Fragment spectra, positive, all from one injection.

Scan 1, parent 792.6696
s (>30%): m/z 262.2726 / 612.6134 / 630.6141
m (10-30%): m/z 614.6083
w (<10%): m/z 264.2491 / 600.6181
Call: Ion formula probably C48H90NO7+. RT = 1415 s

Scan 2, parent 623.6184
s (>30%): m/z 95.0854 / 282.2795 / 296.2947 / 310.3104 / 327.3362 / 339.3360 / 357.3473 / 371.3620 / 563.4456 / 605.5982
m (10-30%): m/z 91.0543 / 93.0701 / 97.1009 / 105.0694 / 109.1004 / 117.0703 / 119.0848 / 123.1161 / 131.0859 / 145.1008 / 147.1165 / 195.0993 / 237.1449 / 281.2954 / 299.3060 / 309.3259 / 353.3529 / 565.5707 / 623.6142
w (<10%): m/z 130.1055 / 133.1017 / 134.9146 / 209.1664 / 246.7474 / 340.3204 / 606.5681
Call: Likely inorganic or metal-containing ion. This scan alone may not settle the call. Confidence 0.78. RT = 1368 s

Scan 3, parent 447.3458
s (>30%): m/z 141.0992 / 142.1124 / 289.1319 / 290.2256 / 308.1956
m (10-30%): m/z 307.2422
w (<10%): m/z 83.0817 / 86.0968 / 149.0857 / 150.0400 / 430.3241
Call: Ion formula probably C28H47O4+. This scan alone may not settle the call. Some main peaks are unassigned, so the spectrum may be mixed. RT = 1418 s

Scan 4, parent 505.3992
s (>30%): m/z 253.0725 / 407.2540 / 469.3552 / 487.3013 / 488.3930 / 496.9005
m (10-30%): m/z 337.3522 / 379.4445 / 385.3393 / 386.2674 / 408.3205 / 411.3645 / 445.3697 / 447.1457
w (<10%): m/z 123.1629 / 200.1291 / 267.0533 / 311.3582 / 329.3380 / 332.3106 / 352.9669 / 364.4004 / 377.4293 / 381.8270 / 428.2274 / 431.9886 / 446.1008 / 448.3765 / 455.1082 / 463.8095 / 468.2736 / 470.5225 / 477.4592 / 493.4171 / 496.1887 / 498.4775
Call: Ion formula probably C30H53N2O4+. This scan alone may not settle the call. RT = 1392 s

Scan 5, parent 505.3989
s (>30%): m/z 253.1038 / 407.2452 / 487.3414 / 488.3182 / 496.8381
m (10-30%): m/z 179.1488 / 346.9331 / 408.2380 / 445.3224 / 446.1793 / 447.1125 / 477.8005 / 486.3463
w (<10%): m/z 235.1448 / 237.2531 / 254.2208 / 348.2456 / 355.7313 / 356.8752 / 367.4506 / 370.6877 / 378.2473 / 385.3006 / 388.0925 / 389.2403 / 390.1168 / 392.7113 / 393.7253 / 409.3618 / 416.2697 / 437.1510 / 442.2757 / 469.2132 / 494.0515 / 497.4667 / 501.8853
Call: Ion formula probably C30H53N2O4+. This scan alone may not settle the call. Some main peaks are unassigned, so the spectrum may be mixed. RT = 1419 s

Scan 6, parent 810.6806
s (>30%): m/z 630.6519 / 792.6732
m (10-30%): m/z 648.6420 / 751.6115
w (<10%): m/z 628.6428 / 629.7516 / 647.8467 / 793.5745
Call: Tentatively the lipid HexCer 42:2;O2 (C48H91NO8, [M+H]+). Confidence 0.51. RT = 1401 s.
Peak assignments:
- 648.6420 C46H82N+
- 792.6732 C48H90NO7+

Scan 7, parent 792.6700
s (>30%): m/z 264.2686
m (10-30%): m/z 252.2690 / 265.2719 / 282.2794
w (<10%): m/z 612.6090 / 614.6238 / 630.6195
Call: Probably HexCer 42:2;O2, C48H91NO8, as [M+H-H2O]+. Confidence 0.81. RT = 1401 s.
Peak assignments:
- 252.2690 C17H34N+
- 264.2686 C18H34N+
- 282.2794 C18H36NO+
- 614.6238 C42H80NO+

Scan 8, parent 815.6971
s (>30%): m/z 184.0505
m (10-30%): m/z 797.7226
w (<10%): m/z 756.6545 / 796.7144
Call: Ion formula probably C47H96N2O6P+. This scan alone may not settle the call. RT = 1407 s

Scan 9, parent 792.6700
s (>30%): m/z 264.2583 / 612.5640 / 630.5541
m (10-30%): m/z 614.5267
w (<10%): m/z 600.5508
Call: Probably HexCer 42:2;O2, C48H91NO8, as [M+H-H2O]+. This scan alone may not settle the call. Confidence 0.79. RT = 1402 s.
Peak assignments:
- 612.5640 C45H72+•
- 614.5267 C40H70O4+•

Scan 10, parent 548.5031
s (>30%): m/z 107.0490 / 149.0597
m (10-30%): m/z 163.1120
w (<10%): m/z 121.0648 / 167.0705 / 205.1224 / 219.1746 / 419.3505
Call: [M+NH4]+ of C35H62O3; probably Irganox 1076, CCCCCCCCCCCCCCCCCCOC(=O)CCc1cc(C(C)(C)C)c(O)c(C(C)(C)C)c1 or a near isomer. Confidence 0.82. RT = 1398 s.
Peak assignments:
- 107.0490 C7H7O+
- 149.0597 C9H9O2+
- 163.1120 C11H15O+
- 167.0705 C9H11O3+
- 205.1224 C13H17O2+
Chance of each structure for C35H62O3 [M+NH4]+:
- Irganox 1076, CCCCCCCCCCCCCCCCCCOC(=O)CCc1cc(C(C)(C)C)c(O)c(C(C)(C)C)c1, p=0.82
- something else, p=0.18

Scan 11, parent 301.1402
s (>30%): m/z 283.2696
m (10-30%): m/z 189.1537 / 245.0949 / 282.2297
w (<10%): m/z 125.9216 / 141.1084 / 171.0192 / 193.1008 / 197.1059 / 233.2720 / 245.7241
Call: Ion formula C16H22NaO4+; adduct and structure open. Another ion of the same compound would help confirm this. RT = 1407 s

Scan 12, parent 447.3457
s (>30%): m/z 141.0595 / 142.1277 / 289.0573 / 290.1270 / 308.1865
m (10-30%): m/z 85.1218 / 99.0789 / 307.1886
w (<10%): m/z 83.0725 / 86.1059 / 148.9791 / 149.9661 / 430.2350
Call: Ion formula probably C28H47O4+. Some main peaks are unassigned, so the spectrum may be mixed. RT = 1409 s

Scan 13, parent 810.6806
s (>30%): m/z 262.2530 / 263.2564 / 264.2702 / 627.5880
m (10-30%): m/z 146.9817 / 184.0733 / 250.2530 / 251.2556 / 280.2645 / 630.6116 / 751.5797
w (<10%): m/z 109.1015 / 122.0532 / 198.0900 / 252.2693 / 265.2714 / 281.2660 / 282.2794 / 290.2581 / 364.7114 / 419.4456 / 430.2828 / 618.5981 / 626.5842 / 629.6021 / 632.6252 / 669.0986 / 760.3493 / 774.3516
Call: Probably HexCer 42:2;O2, C48H91NO8, as [M+H]+. RT = 1401 s

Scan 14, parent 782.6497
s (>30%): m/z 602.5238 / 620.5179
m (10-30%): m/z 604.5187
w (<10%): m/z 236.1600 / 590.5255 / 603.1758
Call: Ion formula C46H88NO8+; adduct and structure open. This scan alone may not settle the call. RT = 1395 s

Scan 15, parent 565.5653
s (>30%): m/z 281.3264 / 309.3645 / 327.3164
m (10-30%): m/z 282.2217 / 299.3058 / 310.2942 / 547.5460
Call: Ion formula probably C36H73N2O2+. Some main peaks are unassigned, so the spectrum may be mixed. RT = 1366 s

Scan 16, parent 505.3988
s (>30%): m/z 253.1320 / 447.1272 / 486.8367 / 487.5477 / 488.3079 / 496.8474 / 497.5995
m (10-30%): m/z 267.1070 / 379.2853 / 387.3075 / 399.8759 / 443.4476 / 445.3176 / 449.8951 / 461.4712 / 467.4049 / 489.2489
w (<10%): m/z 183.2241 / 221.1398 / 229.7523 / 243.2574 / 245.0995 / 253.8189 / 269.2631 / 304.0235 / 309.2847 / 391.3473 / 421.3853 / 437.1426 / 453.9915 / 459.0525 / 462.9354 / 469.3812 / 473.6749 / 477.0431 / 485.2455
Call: Ion formula probably C30H53N2O4+. This scan alone may not settle the call. RT = 1410 s

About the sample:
Organism or sample type: Homo sapiens
MS platform: LTQ Velos ETD
Method: lipidomics LC-MS/MS positive mode
Clinical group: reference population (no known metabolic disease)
Material: cerebrospinal fluid
Title: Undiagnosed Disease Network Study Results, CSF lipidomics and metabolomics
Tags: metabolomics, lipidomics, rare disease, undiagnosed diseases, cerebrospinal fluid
